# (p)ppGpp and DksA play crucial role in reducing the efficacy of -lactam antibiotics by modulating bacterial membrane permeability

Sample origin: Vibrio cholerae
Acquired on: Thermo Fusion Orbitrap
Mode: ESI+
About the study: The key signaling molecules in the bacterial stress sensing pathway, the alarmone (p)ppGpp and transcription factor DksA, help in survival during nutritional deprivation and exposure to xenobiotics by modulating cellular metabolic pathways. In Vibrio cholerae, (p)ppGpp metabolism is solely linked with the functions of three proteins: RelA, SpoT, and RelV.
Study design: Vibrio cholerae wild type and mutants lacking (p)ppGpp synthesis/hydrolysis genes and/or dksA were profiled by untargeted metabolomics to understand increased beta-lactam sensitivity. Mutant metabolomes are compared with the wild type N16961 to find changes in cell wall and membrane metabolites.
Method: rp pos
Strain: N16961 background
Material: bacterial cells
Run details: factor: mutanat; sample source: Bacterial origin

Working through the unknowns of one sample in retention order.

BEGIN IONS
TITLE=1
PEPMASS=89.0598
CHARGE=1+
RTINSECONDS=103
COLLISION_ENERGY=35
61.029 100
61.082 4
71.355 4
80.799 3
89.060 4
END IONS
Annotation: [M+H]+ of C4H8O2; best candidate, uncertain: Ethyl acetate, CCOC(C)=O. This scan alone may not settle the call.
Ranked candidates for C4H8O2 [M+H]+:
Ethyl acetate, CCOC(C)=O 0.54
Isopropyl formate, CC(C)OC=O 0.09
none of these 0.37
Fragment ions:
m/z 89.060 C4H9O2+ (precursor)
m/z 61.029 C2H5O2+ (C2H4 lost)

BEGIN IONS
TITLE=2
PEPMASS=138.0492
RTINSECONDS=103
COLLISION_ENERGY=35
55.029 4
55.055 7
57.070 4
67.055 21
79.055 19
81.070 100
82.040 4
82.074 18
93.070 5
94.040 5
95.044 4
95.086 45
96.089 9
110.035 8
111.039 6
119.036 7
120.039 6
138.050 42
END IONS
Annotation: The ion is C5H5N4O+. What was isolated is the M+1 isotope of that ion.

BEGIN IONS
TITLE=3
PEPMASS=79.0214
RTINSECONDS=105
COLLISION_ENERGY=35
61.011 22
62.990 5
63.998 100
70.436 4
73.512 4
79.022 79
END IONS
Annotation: Dimethyl sulfoxide, C[S+](C)[O-]; C2H6OS, [M+H]+. No standard was run.
Ranked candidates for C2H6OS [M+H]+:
Dimethyl sulfoxide, C[S+](C)[O-] 0.91
none of these 0.09
Fragment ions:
m/z 79.022 C2H7OS+ (precursor)
m/z 62.990 CH3OS+ (CH4 lost)
m/z 61.011 C2H5S+ (H2O lost)
